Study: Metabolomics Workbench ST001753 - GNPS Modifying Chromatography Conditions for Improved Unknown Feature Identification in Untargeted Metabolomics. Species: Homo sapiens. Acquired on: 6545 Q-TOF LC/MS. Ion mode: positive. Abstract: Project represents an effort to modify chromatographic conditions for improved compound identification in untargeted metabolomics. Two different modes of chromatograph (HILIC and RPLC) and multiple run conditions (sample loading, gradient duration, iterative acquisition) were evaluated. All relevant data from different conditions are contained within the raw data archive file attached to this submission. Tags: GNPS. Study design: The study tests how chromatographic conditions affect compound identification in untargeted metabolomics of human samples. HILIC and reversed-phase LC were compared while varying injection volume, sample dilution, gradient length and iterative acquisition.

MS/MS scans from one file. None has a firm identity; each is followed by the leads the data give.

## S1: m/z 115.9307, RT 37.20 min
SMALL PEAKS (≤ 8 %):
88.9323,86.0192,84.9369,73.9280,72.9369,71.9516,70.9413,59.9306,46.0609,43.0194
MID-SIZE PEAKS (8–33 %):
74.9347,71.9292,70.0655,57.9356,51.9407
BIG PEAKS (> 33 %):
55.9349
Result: Reads as inorganic or metal-containing ion.

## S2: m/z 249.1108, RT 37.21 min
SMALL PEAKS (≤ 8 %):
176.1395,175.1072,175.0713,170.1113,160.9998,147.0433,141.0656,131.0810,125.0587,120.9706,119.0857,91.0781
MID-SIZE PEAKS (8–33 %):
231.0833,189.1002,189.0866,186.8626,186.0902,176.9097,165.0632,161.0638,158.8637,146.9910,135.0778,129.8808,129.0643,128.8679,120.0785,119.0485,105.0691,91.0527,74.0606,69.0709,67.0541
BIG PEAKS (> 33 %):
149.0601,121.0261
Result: Best ion formula, uncertain: C14H17O4+. Much of the strong signal is not assigned to this ion.

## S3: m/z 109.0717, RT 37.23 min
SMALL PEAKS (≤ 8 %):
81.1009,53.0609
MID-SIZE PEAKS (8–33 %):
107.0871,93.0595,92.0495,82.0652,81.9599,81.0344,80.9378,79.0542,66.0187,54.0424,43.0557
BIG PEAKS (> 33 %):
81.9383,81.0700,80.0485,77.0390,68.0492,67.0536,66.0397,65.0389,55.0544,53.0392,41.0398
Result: No formula scored well. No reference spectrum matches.

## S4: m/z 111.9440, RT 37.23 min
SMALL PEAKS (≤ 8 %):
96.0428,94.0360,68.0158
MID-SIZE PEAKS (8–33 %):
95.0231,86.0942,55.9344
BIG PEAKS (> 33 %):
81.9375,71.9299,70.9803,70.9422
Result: Reads as inorganic or metal-containing ion.

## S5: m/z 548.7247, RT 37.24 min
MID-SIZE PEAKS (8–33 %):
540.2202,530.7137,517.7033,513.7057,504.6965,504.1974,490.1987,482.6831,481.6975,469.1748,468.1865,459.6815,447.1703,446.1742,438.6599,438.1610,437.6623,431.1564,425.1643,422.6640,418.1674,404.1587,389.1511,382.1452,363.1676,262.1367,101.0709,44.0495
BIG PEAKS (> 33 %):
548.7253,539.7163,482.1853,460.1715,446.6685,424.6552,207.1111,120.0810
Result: Losses from the precursor: H2O to 530.7137. By mass alone: 120.0810 C8H10N+, 101.0709 C4H9N2O+, 44.0495 C2H6N+. Commonly read as 120.0810 (phenylalanine immonium), though other structures fit. No formula scored well. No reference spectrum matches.

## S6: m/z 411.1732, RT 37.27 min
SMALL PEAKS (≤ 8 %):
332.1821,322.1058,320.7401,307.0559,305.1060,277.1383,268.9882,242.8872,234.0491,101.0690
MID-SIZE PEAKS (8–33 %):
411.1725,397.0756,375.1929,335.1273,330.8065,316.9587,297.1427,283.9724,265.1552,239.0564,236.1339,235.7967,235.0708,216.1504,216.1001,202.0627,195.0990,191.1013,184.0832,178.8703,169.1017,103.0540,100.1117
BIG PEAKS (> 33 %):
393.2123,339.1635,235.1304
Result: By mass alone: 169.1017 C13H13+, 103.0540 C8H7+, 100.1117 C6H14N+. No formula scored well. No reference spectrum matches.

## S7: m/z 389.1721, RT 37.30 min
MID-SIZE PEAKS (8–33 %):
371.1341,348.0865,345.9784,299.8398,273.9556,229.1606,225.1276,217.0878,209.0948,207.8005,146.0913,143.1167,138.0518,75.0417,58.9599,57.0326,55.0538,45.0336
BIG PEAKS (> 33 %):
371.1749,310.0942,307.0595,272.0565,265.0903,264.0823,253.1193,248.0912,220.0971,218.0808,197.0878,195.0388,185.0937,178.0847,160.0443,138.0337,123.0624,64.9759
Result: By mass alone: 57.0326 C3H5O+, 55.0538 C4H7+, 45.0336 C2H5O+. No formula scored well. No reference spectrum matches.

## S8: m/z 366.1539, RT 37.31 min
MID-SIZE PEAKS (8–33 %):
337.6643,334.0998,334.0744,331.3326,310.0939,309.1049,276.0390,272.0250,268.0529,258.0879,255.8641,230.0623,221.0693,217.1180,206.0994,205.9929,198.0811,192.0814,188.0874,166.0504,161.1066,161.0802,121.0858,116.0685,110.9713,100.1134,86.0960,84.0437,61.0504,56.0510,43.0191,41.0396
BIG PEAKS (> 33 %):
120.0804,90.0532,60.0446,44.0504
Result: Best ion formula, uncertain: C18H24NO7+.
